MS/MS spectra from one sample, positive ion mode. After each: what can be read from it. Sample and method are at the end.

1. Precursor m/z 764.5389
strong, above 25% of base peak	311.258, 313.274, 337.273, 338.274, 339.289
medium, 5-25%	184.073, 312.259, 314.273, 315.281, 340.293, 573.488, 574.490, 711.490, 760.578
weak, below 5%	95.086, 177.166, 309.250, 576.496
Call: Best ion formula, uncertain: C40H79NO10P+. Retention 12.2 min.
Fragment ions: 95.086: C7H11+; 311.258: C19H35O3+; 313.274: C19H37O3+; 337.273: C21H37O3+; 339.289: C21H39O3+; 573.488: C37H65O4+ loss of C3H14NO6P; 711.490: C40H72O8P+ loss of 2 H2O + NH3

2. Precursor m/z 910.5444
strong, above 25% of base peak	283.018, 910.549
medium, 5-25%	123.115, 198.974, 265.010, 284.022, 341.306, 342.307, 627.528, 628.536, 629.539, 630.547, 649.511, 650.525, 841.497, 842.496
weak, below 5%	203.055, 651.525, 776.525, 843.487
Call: A weak lead: PI 38:4, C47H83O13P, [M+Na]+. The selected precursor is its M+1 isotope peak. Estimated probability 0.52. Retention 12.4 min.

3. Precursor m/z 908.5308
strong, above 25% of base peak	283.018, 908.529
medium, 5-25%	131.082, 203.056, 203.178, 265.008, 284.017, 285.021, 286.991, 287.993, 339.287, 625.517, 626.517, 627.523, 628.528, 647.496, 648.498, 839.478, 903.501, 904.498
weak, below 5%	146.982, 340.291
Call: A weak lead: PI 38:5, C47H81O13P, [M+Na]+. The selected precursor is its M+1 isotope peak. Estimated probability 0.69. Retention 12.0 min.

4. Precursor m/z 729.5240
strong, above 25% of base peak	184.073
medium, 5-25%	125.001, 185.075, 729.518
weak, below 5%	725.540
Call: Probably PC 32:3, C40H74NO8P, as [M+H]+. The selected precursor is its M+1 isotope peak. Estimated probability 0.81. Retention 12.0 min.

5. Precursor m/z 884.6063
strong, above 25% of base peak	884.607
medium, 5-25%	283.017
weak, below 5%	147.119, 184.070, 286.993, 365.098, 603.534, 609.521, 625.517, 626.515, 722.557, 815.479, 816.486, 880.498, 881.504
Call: A weak lead: Hex2Cer 34:1;O2, C46H87NO13, [M+Na]+. This ion alone may not settle the call. Estimated probability 0.67. Retention 12.1 min.
Fragment ions: 609.521: C39H70NaO3+; 625.517: C39H70NaO4+; 626.515: C38H69NNaO4+; 884.607: precursor

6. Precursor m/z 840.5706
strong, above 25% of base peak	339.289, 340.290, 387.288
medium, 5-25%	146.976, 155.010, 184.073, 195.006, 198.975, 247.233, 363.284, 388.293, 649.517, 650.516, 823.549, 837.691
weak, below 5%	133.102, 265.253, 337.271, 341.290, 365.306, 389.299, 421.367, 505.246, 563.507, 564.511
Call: Best ion formula, uncertain: C46H83NO10P+. Retention 12.3 min.
Fragment ions: 133.102: C10H13+; 155.010: C3H8O5P+; 195.006: C5H8O6P+; 265.253: C18H33O+; 337.271: C21H37O3+; 339.289: C21H39O3+; 365.306: C23H41O3+; 387.288: C25H39O3+; 421.367: C27H49O3+; 823.549: C46H80O10P+ loss of NH3

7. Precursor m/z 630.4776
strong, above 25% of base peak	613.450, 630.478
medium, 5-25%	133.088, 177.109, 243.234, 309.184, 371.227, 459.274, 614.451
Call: Best ion formula, uncertain: C31H68NO11+. A better scan would help confirm this. Estimated probability 0.83. Retention 8.4 min.
Fragment ions: 309.184: C21H25O2+; 371.227: C16H35O9+; 613.450: C31H65O11+ loss of NH3; 614.451: C30H64NO11+ loss of CH4; 630.478: precursor

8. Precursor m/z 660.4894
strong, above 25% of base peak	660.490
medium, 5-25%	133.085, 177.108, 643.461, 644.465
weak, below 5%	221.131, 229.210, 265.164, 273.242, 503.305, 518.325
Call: Tentatively CCCCCCCCCCOCCOCCOCCOCCOCCOCCOCCOCCOCCOCCOCCO or a related isomer (C32H66O12, [M+NH4]+). Likely class: Organooxygen compounds. Estimated probability 0.52. Retention 8.0 min.
Fragment ions: 133.085: C6H13O3+; 221.131: C17H17+; 265.164: C12H25O6+; 273.242: C16H33O3+; 503.305: C22H47O12+ loss of C10H23N; 643.461: C32H67O12+ loss of NH3; 660.490: precursor
Possible structures for C32H66O12 [M+NH4]+ (probability): CCCCCCCCCCOCCOCCOCCOCCOCCOCCOCCOCCOCCOCCOCCO, p=0.52; CC(C)CCCCCCCOCCOCCOCCOCCOCCOCCOCCOCCOCCOCCOCCO, p=0.04; none of these, p=0.44

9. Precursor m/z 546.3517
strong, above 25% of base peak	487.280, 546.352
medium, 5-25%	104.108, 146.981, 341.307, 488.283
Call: A weak lead: LPC 18:0, C26H54NO7P, [M+Na]+. Estimated probability 0.54. Retention 8.7 min.
Fragment ions: 104.108: C5H14NO+; 487.280: C23H45NaO7P+ loss of C3H9N; 546.352: precursor

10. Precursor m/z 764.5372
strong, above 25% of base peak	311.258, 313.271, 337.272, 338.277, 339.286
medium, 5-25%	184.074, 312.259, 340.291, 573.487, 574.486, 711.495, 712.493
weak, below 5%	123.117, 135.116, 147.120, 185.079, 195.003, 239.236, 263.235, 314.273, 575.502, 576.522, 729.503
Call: Best ion formula, uncertain: C40H79NO10P+. Retention 12.2 min.
Fragment ions: 123.117: C9H15+; 311.258: C19H35O3+; 313.271: C19H37O3+; 337.272: C21H37O3+; 573.487: C37H65O4+ loss of C3H14NO6P; 576.522: C33H70NO6+ loss of C7H9O4P; 711.495: C40H72O8P+ loss of 2 H2O + NH3; 712.493: C39H71NO8P+ loss of CH8O2

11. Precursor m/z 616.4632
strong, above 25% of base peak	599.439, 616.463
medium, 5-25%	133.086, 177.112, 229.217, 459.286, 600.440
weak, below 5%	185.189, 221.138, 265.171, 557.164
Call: Tentatively CCCCCCCCCCOCCOCCOCCOCCOCCOCCOCCOCCOCCOCCO or a related isomer (C30H62O11, [M+NH4]+). Estimated probability 0.51. Retention 8.0 min.
Fragment ions: 133.086: C6H13O3+; 177.112: C8H17O4+; 185.189: C12H25O+; 221.138: C10H21O5+; 229.217: C14H29O2+; 599.439: C30H63O11+ loss of NH3; 616.463: precursor
Possible structures for C30H62O11 [M+NH4]+ (probability): CCCCCCCCCCOCCOCCOCCOCCOCCOCCOCCOCCOCCOCCO, p=0.51; none of these, p=0.49

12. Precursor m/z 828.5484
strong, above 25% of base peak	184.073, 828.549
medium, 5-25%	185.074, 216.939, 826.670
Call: Likely formula C48H78NO8P ([M+H]+, ion C48H79NO8P+). Estimated probability 0.82. Retention 11.9 min.

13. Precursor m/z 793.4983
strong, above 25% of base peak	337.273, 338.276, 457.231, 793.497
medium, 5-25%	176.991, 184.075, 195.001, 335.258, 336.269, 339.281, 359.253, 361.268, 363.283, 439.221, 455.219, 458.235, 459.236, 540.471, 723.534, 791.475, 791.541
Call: Likely formula C42H75O10P ([M+Na]+, ion C42H75NaO10P+). Estimated probability 0.79. Retention 11.9 min.
Fragment ions: 359.253: C21H36NaO3+; 457.231: C21H39NaO7P+; 793.497: precursor

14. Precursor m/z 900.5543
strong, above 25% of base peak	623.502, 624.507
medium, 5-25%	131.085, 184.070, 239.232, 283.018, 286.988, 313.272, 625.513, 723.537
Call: Best ion formula, uncertain: C47H83NO13P+. Estimated probability 0.81. Retention 11.8 min.
Fragment ions: 131.085: C10H11+; 313.272: C19H37O3+

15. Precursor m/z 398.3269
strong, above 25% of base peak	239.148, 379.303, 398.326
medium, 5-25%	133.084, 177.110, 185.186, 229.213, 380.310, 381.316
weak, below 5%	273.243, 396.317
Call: Best ion formula, uncertain: C23H44NO4+. A better scan would help confirm this. Retention 8.1 min.

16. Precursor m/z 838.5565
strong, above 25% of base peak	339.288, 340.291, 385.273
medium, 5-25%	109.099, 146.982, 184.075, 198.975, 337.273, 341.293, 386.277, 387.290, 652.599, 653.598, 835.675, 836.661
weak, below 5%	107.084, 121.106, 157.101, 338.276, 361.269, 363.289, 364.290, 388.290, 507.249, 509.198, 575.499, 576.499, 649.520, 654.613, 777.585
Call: Likely formula C46H77O10P ([M+NH4]+, ion C46H81NO10P+). Likely class: Glycerophospholipids. Estimated probability 0.91. Retention 12.0 min.
Fragment ions: 337.273: C21H37O3+; 339.288: C21H39O3+; 363.289: C23H39O3+; 387.290: C25H39O3+; 576.499: C36H66NO4+

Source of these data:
Organism: Homo sapiens
Mass spectrometer: maXis
Extract: ethyl acetate:methanol:water 2:2:1
Clinical group: cystic fibrosis
Material: lung tissue
Project: Cystic Fibrosis Human lung tissue
Repository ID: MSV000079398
